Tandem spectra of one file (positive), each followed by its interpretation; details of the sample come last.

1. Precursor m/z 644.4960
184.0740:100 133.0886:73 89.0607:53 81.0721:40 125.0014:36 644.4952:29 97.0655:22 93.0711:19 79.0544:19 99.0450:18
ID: Low-mass fragments fit 93.0711 C7H9+, 89.0607 C4H9O2+, 79.0544 C6H7+. Often a marker: 89.0607 (polyethylene glycol unit); isomers are possible. It comes off at 3.9 min.

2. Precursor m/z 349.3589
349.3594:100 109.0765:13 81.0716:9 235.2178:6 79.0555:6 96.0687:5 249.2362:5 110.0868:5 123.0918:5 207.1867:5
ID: Ranked ion formulas (unconfirmed): C23H45N2+ (64% of fragment height). Low-mass fragments fit 109.0765 C6H9N2+, 81.0716 C6H9+, 79.0555 C6H7+. It comes off at 3.8 min.

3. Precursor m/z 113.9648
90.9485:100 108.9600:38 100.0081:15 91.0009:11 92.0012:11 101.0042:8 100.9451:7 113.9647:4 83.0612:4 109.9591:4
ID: Probably not a sample metabolite as such: iron adduct ion, FeC2H4NO+. This scan alone may not settle the call. It comes off at 3.7 min.

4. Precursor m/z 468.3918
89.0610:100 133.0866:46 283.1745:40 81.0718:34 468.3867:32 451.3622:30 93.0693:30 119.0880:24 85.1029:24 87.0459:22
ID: Ion formula probably C24H54NO7+. The call may need more than this one scan. It comes off at 3.9 min.

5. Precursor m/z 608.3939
184.0745:100 125.0003:35[C2H6O4P+] 86.0979:35[C5H12N+] 425.3315:6 185.0780:5 85.0293:5[C4H5O2+] 608.3954:4[precursor] 87.1006:3 85.1043:3 93.0710:3
ID: A weak lead: PC 22:1;O, C30H58NO9P, [M+H]+. It comes off at 3.8 min.

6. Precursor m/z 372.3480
81.0713:100[C6H9+] 95.0864:83[C7H11+] 83.0871:40[C6H11+] 283.2631:35[C18H35O2+ (loss of C4H11NO)] 105.0715:26[C8H9+] 79.0557:25[C6H7+] 93.0706:24[C7H9+] 107.0872:20[C8H11+] 85.1021:18[C6H13+] 372.3513:18[precursor]
ID: Ion formula probably C22H46NO3+. It comes off at 3.7 min.

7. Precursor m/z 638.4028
184.0755:100[C12H10NO+] 86.0981:35[C5H12N+] 125.0016:21[C2H6O4P+] 635.4338:8 185.0769:6 95.0859:6[C7H11+] 81.0336:5[C5H5O+] 98.9858:4[H4O4P+] 636.4312:4 638.3961:4[precursor]
ID: A weak lead: PC 23:1;O2, C31H60NO10P, [M+H]+. It comes off at 3.7 min.

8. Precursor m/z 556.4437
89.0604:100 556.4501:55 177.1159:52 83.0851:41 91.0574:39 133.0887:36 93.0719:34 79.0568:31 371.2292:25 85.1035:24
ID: Low-mass fragments fit 89.0604 C4H9O2+, 83.0851 C6H11+. Often a marker: 89.0604 (polyethylene glycol unit); isomers are possible. It comes off at 3.8 min.

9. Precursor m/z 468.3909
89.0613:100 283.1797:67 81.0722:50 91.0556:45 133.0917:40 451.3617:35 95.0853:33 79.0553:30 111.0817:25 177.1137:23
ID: Mass differences fit NH3 to 451.3617. Low-mass fragments fit 111.0817 C7H11O+, 89.0613 C4H9O2+, 79.0553 C6H7+. Often a marker: 89.0613 (polyethylene glycol unit); isomers are possible. It comes off at 3.9 min.

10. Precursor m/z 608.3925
184.0749:100 86.0970:31[C5H12N+] 125.0014:28[C2H6O4P+] 185.0763:9 608.3945:8[precursor] 85.0286:6[C4H5O2+] 425.3301:4 98.9854:4 143.0107:3 341.3041:3
ID: A weak lead: PC 22:1;O, C30H58NO9P, [M+H]+. It comes off at 3.7 min.

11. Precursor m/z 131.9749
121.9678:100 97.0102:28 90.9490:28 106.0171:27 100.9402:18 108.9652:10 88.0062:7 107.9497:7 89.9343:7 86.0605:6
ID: Reads as inorganic or metal-containing ion. This scan alone may not settle the call. It comes off at 3.7 min.

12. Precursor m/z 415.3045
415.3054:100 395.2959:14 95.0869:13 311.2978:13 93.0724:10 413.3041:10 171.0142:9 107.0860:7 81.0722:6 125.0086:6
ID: Mass differences fit HF to 395.2959. Low-mass fragments fit 107.0860 C8H11+, 95.0869 C7H11+. It comes off at 3.8 min.

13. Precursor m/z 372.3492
81.0703:100[C6H9+] 283.2658:82[C18H35O2+ (loss of C4H11NO)] 325.3267:70 83.0864:60[C6H11+] 95.0847:46[C7H11+] 109.1007:46[C8H13+] 88.0771:41[C4H10NO+] 93.0713:39[C7H9+] 86.0990:34 171.0163:32
ID: Ion formula probably C22H46NO3+. This scan alone may not settle the call. It comes off at 3.7 min.

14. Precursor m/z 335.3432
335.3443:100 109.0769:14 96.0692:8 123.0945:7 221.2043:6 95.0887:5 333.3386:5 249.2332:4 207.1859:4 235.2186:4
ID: Low-mass fragments fit 109.0769 C6H9N2+. It comes off at 3.7 min.

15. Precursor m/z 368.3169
81.0709:100[C6H9+] 93.0700:84[C7H9+] 95.0864:55[C7H11+] 214.9875:54 91.0547:54[C7H7+] 233.0001:50 107.0851:37[C8H11+] 119.0878:37 121.1044:33 349.2708:32
ID: Ion formula probably C22H42NO3+. It comes off at 3.8 min.

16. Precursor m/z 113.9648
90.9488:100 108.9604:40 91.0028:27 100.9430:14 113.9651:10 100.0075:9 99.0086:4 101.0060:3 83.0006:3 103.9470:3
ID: Probably not a sample metabolite as such: iron adduct ion, FeC2H4NO+. This scan alone may not settle the call. It comes off at 3.7 min.

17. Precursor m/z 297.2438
81.0704:100[C6H9+] 95.0858:58[C7H11+] 95.0493:37[C6H7O+] 277.2156:35 91.0526:33 81.0350:32[C5H5O+] 133.1026:30[C10H13+ (loss of C8H20O3)] 105.0710:28[C8H9+ (loss of C10H24O3)] 119.0884:27 121.1021:26[C9H13+ (loss of C9H20O3)]
ID: Likely formula C18H32O3 ([M+H]+, ion C18H33O3+). It comes off at 3.7 min.

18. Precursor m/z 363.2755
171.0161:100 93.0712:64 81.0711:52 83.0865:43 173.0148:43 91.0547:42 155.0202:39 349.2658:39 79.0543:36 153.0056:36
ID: Low-mass fragments fit 93.0712 C7H9+, 91.0547 C7H7+, 83.0865 C6H11+, 81.0711 C6H9+. Often a marker: 91.0547 (benzyl or tropylium); isomers are possible. It comes off at 3.8 min.

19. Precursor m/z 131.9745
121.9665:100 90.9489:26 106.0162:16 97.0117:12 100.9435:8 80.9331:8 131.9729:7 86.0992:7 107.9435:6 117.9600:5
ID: Reads as inorganic or metal-containing ion. It comes off at 3.8 min.

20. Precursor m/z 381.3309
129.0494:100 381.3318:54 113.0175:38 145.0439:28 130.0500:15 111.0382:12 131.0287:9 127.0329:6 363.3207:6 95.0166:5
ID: Ranked ion formulas (unconfirmed): C23H45N2S+ (39% of fragment height). It comes off at 3.8 min.

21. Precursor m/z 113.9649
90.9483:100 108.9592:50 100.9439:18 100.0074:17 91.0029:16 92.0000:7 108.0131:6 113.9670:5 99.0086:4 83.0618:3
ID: Probably not a sample metabolite as such: iron adduct ion, FeC2H4NO+. It comes off at 3.7 min.

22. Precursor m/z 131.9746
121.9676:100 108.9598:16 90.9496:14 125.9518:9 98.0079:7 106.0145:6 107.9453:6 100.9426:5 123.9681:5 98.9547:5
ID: Reads as inorganic or metal-containing ion. This scan alone may not settle the call. It comes off at 3.8 min.

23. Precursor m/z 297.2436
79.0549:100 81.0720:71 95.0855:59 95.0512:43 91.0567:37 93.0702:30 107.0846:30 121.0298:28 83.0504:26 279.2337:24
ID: The ion is C18H33O3+. It comes off at 3.7 min.

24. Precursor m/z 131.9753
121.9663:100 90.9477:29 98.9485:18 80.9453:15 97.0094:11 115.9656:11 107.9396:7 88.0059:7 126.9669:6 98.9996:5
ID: Reads as inorganic or metal-containing ion. This scan alone may not settle the call. It comes off at 3.8 min.

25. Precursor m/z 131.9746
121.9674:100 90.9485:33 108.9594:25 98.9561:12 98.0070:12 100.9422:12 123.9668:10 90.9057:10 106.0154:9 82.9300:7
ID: Reads as inorganic or metal-containing ion. It comes off at 3.8 min.

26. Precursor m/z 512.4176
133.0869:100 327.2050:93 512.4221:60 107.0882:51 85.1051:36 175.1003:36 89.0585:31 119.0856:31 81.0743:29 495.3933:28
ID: Mass differences fit NH3 to 495.3933. Low-mass fragments fit 89.0585 C4H9O2+. Often a marker: 89.0585 (polyethylene glycol unit); isomers are possible. It comes off at 3.9 min.

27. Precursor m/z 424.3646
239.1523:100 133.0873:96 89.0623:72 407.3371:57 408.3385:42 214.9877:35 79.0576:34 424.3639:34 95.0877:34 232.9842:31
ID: Ion formula probably C22H50NO6+. Some main peaks are unassigned, so the spectrum may be mixed. It comes off at 3.9 min.

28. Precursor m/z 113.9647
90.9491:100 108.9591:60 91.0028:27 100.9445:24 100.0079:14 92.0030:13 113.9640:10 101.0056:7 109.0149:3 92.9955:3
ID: Probably not a sample metabolite as such: iron adduct ion, FeC2H4NO+. This scan alone may not settle the call. It comes off at 3.8 min.

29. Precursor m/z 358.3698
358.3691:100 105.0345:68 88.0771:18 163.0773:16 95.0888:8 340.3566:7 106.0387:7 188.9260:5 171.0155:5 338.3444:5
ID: Ion formula probably C22H48NO2+. This scan alone may not settle the call. It comes off at 3.7 min.

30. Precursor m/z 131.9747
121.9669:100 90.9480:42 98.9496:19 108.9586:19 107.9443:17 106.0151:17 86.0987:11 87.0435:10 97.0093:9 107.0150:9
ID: Reads as inorganic or metal-containing ion. It comes off at 3.7 min.

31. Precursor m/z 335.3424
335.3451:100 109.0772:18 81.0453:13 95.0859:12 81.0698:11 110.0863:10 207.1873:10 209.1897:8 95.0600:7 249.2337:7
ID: Ranked ion formulas (unconfirmed): C22H43N2+ (54% of fragment height). Low-mass fragments fit 109.0772 C6H9N2+, 95.0859 C7H11+, 81.0453 C4H5N2+. It comes off at 3.8 min.

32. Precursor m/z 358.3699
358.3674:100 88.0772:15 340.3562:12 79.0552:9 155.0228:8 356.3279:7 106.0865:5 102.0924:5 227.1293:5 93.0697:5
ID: Ion formula probably C22H48NO2+. This scan alone may not settle the call. It comes off at 3.7 min.

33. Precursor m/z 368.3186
81.0706:100[C6H9+] 95.0875:64 79.0550:55[C6H7+] 324.3277:47[C21H42NO+ (loss of CO2)] 91.0545:44[C7H7+] 93.0708:40[C7H9+] 107.0855:34[C8H11+] 109.1027:30[C8H13+] 121.0992:25 97.0660:24[C6H9O+]
ID: Ion formula probably C22H42NO3+. It comes off at 3.8 min.

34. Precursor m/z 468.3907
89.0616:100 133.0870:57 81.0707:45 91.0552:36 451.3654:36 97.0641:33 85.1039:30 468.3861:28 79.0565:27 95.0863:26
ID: Ion formula probably C24H54NO7+. The call may need more than this one scan. Some main peaks are unassigned, so the spectrum may be mixed. It comes off at 3.9 min.

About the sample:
Mass spectrometer: maXis
Run type: blank
Title: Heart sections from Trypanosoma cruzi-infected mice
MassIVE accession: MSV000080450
